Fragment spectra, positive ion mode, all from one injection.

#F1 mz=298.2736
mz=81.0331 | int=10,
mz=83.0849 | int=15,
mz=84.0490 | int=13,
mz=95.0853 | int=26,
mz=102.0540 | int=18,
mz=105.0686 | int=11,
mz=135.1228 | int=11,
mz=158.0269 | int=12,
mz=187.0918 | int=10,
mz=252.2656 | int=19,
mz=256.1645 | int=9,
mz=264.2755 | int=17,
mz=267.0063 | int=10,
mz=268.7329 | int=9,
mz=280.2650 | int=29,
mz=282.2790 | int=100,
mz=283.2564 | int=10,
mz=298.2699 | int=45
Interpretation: The ion is C18H36NO2+. Observed at 4.3 min.

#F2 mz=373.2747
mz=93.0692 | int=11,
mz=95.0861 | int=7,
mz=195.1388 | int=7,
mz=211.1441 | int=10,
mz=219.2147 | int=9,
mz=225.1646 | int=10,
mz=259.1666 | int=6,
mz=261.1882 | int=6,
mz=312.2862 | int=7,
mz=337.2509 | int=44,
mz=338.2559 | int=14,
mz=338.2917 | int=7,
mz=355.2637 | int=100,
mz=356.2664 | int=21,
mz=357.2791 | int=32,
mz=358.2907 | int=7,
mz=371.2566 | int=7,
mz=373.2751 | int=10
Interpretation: The ion is C24H37O3+. Observed at 4.2 min.

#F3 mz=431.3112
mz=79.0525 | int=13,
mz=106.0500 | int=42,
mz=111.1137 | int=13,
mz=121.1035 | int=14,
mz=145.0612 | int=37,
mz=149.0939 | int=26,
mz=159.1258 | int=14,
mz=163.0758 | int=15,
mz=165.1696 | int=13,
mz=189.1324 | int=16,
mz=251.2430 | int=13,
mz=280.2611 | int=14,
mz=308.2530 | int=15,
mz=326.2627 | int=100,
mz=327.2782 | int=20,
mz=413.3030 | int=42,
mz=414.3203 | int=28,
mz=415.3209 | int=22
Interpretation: Best ion formula, uncertain: C22H43N2O6+. Some main peaks are unassigned, so the spectrum may be mixed. Observed at 4.7 min.

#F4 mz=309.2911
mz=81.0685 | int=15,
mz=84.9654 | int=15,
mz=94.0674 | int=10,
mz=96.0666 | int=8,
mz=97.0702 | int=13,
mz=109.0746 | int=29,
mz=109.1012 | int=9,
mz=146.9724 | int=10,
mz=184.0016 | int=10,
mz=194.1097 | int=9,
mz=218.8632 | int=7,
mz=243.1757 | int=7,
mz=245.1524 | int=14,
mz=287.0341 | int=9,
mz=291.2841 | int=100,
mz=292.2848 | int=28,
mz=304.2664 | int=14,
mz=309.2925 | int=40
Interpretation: Best ion formula, uncertain: C19H37N2O+. This scan alone may not settle the call. Observed at 4.6 min.

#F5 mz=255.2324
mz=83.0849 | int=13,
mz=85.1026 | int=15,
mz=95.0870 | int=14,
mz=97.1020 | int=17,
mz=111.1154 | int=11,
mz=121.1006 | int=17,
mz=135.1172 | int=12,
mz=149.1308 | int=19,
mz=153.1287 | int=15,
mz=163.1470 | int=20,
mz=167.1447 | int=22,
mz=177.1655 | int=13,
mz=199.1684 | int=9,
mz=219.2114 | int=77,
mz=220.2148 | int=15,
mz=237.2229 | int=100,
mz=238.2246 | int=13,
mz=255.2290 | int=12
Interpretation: The ion is C16H31O2+. This scan alone may not settle the call. Observed at 4.6 min.

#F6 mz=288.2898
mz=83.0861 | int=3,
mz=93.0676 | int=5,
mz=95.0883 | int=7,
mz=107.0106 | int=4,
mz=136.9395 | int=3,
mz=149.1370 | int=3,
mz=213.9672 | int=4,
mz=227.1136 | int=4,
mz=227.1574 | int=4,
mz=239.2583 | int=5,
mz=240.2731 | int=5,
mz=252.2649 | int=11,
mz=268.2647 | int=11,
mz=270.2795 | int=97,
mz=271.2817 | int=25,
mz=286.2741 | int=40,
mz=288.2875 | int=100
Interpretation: Precursor loses H2O to 270.2795. Ranked ion formulas (unconfirmed): C17H38NO2+, score 0.90. If right, neutral C17H37NO2, [M+H]+. Observed at 4.3 min.

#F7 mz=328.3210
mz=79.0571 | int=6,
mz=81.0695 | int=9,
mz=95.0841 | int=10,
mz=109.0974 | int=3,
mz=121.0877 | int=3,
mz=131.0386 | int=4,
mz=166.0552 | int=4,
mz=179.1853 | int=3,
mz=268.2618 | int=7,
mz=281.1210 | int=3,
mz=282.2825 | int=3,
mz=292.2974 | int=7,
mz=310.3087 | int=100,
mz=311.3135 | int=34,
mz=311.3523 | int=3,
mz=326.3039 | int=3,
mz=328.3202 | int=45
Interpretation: Best ion formula, uncertain: C20H42NO2+. Observed at 4.8 min.

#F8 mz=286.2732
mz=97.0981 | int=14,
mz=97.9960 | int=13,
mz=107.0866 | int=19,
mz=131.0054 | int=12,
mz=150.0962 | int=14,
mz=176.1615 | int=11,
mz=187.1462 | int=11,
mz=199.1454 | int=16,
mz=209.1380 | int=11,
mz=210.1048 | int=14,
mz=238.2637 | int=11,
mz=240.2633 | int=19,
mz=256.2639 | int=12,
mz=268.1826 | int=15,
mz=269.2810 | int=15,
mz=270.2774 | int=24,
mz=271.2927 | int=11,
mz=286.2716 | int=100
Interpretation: No annotation. Observed at 4.3 min.

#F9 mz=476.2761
mz=145.9976 | int=10 | label=C2H6NNaO3P+,
mz=164.0076 | int=19 | label=C2H8NNaO4P+,
mz=165.0898 | int=10,
mz=171.1139 | int=10,
mz=190.9698 | int=17,
mz=239.0856 | int=10,
mz=246.9827 | int=10,
mz=278.2569 | int=11,
mz=305.1361 | int=10,
mz=311.1460 | int=10,
mz=391.9860 | int=11,
mz=400.1504 | int=11,
mz=415.2269 | int=17,
mz=433.2318 | int=100 | label=C19H39NaO7P+ (loss of C2H5N),
mz=434.2375 | int=16,
mz=439.2776 | int=11,
mz=473.3784 | int=10,
mz=476.2733 | int=23 | label=precursor
Interpretation: Tentatively the lipid LPE 16:0 (C21H44NO7P, [M+Na]+). Observed at 4.7 min.

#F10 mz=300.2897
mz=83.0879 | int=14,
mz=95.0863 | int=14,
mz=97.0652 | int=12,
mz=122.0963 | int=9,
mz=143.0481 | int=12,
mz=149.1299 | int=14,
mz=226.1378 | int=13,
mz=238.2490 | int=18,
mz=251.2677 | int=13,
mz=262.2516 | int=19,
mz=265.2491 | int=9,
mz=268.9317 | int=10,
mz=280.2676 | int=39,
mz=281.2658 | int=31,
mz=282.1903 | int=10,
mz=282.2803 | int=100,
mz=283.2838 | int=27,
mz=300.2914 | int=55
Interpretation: The ion is C18H38NO2+. Observed at 4.2 min.

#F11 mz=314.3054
mz=79.0552 | int=5 | label=C6H7+,
mz=81.0745 | int=5,
mz=97.0662 | int=6,
mz=107.0821 | int=7,
mz=109.1000 | int=6,
mz=147.0815 | int=6,
mz=149.0626 | int=11,
mz=170.0319 | int=6,
mz=194.2036 | int=7,
mz=266.2864 | int=20,
mz=269.0557 | int=6,
mz=274.1068 | int=6,
mz=278.2815 | int=9,
mz=294.1042 | int=5,
mz=296.2939 | int=100 | label=C19H38NO+ (loss of H2O),
mz=296.7166 | int=7,
mz=297.2957 | int=44,
mz=308.2012 | int=6
Interpretation: Likely formula C19H39NO2 ([M+H]+, ion C19H40NO2+). This scan alone may not settle the call. Observed at 4.6 min.

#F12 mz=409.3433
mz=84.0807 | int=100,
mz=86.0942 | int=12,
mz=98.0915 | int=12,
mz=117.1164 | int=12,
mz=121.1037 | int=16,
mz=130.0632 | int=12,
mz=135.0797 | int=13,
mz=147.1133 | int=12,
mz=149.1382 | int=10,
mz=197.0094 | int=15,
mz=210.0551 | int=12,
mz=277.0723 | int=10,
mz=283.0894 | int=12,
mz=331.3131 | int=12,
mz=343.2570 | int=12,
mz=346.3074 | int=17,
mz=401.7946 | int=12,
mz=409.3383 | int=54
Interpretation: Fragments with one fitting formula: 147.1133 C6H15N2O2+, 84.0807 C5H10N+. Possible markers: 84.0807 (lysine or pipecolate immonium). Observed at 4.5 min.

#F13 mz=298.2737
mz=85.0968 | int=6,
mz=136.0621 | int=10,
mz=159.1149 | int=7,
mz=164.0930 | int=7,
mz=165.1214 | int=7,
mz=195.0639 | int=6,
mz=221.2224 | int=7,
mz=249.1294 | int=11,
mz=250.2570 | int=7,
mz=251.2515 | int=9,
mz=257.2441 | int=12,
mz=263.2358 | int=10 | label=C18H31O+ (loss of H2O + NH3),
mz=268.2693 | int=6,
mz=280.2102 | int=8,
mz=280.2638 | int=100 | label=C18H34NO+ (loss of H2O),
mz=281.2674 | int=23,
mz=282.2741 | int=9,
mz=298.2754 | int=11 | label=precursor
Interpretation: Likely formula C18H35NO2 ([M+H]+, ion C18H36NO2+). Observed at 4.1 min.

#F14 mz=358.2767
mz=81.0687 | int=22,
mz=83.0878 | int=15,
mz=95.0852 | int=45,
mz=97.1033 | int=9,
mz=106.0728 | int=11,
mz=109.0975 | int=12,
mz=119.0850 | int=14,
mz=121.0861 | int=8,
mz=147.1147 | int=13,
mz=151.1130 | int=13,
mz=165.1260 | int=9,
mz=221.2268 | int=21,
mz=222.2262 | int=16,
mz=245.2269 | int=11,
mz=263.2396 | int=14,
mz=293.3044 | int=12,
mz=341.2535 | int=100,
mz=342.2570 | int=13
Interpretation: Best ion formula, uncertain: C20H40NO2S+. This scan alone may not settle the call. Observed at 4.7 min.

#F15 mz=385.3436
mz=81.0696 | int=6 | label=C6H9+,
mz=84.0805 | int=100 | label=C5H10N+,
mz=101.1079 | int=7 | label=C5H13N2+,
mz=112.0706 | int=9,
mz=129.0978 | int=13,
mz=130.0861 | int=25 | label=C6H12NO2+,
mz=131.0892 | int=13,
mz=133.0657 | int=8 | label=C9H9O+,
mz=147.1122 | int=31 | label=C6H15N2O2+,
mz=164.0820 | int=7,
mz=222.1791 | int=8,
mz=243.2125 | int=7,
mz=277.1699 | int=7,
mz=311.0119 | int=7,
mz=311.1902 | int=8,
mz=322.3097 | int=37 | label=C21H40NO+ (loss of CH5NO2),
mz=368.3415 | int=7,
mz=385.3469 | int=45 | label=precursor
Interpretation: Tentatively Lys-C16:0, CCCCCCCCCCCCCCCC(=O)NC(CCCCN)C(=O)O or a related isomer (C22H44N2O3, [M+H]+). Likely class: Carboxylic acids and derivatives. Observed at 4.6 min.
Ranked candidates for C22H44N2O3 [M+H]+: Lys-C16:0, CCCCCCCCCCCCCCCC(=O)NC(CCCCN)C(=O)O, p=0.22; 2-amino-6-(hexadecanoylamino)hexanoic acid, CCCCCCCCCCCCCCCC(=O)NCCCCC(N)C(=O)O, p=0.07; none of these, p=0.71

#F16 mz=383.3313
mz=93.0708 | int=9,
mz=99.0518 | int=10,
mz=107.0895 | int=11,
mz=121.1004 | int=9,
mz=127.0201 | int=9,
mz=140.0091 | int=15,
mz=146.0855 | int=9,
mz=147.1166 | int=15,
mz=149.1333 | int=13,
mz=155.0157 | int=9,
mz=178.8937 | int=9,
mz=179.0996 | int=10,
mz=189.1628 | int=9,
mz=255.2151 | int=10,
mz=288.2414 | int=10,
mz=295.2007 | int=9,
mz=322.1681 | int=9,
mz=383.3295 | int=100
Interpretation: Best ion formula, uncertain: C27H43O+. Observed at 4.4 min.

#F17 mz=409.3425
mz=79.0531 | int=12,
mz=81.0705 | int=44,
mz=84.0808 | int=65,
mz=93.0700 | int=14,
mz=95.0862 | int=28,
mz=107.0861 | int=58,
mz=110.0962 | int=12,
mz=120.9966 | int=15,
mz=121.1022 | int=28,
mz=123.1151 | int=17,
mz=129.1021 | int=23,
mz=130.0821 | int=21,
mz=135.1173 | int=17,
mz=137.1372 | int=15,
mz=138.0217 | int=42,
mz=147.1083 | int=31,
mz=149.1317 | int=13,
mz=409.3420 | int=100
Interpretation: Likely formula C24H44N2O3 ([M+H]+, ion C24H45N2O3+). Observed at 4.4 min.

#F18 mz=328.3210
mz=83.0861 | int=6 | label=C6H11+,
mz=84.0815 | int=6 | label=C5H10N+,
mz=95.0880 | int=8,
mz=98.9819 | int=6,
mz=105.0439 | int=5,
mz=109.1000 | int=11,
mz=121.1076 | int=5,
mz=135.1153 | int=11,
mz=162.0965 | int=8,
mz=240.2639 | int=8,
mz=267.2731 | int=5,
mz=292.3013 | int=18 | label=C20H38N+ (loss of 2 H2O),
mz=293.3080 | int=19,
mz=308.3009 | int=5,
mz=310.3098 | int=100 | label=C20H40NO+ (loss of H2O),
mz=310.6987 | int=7,
mz=311.3123 | int=32,
mz=328.3229 | int=60 | label=precursor
Interpretation: Likely formula C20H41NO2 ([M+H]+, ion C20H42NO2+). Observed at 4.7 min.
Ranked candidates for C20H41NO2 [M+H]+: N,N-Dimethylsphingosine, CCCCCCCCCCCCCC=CC(O)C(CO)N(C)C, p=0.04; NAE 18:0, CCCCCCCCCCCCCCCCCC(=O)NCCO, p=0.03; none of these, p=0.93

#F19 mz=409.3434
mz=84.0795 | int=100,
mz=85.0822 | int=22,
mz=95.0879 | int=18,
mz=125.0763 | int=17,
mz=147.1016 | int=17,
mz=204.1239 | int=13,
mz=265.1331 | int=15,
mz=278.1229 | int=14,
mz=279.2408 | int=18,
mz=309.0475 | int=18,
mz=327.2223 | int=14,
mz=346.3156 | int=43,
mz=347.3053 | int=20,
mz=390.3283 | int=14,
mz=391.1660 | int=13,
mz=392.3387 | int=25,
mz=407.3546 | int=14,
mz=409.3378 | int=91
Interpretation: Fragments with one fitting formula: 147.1016 C7H15O3+. Observed at 4.5 min.

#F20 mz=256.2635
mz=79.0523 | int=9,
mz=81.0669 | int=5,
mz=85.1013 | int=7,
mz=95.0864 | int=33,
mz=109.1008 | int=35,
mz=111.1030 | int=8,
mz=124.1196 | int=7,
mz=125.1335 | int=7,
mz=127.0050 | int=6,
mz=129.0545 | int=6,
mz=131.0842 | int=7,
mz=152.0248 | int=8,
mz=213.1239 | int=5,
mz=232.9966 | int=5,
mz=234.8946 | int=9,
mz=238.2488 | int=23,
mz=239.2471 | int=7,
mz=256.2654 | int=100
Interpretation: Fragments with one fitting formula: 85.1013 C6H13+. Observed at 4.1 min.

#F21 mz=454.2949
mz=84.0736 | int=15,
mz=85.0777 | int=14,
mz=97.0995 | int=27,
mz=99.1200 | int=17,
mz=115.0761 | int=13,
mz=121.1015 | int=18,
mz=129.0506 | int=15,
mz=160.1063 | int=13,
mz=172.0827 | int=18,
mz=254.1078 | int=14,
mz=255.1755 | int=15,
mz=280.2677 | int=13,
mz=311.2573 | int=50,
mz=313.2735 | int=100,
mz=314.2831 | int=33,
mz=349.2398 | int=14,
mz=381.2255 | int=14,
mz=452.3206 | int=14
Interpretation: Best ion formula, uncertain: C28H40NO4+. Observed at 4.6 min.

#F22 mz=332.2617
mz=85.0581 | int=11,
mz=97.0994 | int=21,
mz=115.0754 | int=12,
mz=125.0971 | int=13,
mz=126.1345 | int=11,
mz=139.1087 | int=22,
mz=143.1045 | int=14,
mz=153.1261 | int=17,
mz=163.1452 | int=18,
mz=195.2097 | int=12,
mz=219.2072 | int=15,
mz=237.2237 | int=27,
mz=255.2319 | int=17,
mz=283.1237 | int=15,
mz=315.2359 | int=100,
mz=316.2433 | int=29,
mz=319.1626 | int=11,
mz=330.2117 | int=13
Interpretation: Best ion formula, uncertain: C18H38NO2S+. Observed at 4.5 min.

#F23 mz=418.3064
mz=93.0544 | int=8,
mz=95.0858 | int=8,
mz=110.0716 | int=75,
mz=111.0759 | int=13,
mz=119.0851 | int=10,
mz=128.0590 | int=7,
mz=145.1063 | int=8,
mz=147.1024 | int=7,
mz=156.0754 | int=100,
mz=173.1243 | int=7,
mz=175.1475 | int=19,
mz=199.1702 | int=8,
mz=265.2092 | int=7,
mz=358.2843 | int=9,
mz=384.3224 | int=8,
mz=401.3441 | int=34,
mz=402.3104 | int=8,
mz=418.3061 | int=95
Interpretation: Likely formula C24H39N3O3 ([M+H]+, ion C24H40N3O3+). Observed at 4.3 min.

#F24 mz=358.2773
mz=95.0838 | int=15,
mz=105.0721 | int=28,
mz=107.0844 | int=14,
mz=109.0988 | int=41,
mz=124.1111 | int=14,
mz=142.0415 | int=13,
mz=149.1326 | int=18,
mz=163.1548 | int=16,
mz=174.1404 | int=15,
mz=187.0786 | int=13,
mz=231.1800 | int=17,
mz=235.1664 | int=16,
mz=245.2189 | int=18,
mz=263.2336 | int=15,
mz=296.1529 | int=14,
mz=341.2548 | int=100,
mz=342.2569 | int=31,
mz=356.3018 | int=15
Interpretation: Best ion formula, uncertain: C20H40NO2S+. This scan alone may not settle the call. Observed at 4.7 min.

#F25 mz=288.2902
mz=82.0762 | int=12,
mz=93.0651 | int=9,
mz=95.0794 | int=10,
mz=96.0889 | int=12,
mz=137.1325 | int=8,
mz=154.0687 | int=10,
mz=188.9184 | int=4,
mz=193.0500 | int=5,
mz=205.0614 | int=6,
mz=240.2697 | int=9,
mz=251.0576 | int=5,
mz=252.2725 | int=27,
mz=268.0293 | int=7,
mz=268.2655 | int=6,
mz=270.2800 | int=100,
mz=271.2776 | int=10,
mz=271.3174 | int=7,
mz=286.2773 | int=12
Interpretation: Precursor loses H2O to 270.2800. Ranked ion formulas (unconfirmed): C17H38NO2+, score 0.71. If right, neutral C17H37NO2, [M+H]+. Under C17H38NO2+: fragments: 270.2800 C17H36NO+, 240.2697 C16H34N+, 137.1325 C10H17+. Observed at 4.3 min.

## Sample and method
Species: Homo sapiens
MS platform: maXis
Study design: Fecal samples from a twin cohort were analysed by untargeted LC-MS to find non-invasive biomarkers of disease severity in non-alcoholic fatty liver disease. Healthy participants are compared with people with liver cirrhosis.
Material: feces
Extract: methanol-water (1:1)
Clinical group: healthy
Method: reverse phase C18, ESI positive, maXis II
Project: twin study
MassIVE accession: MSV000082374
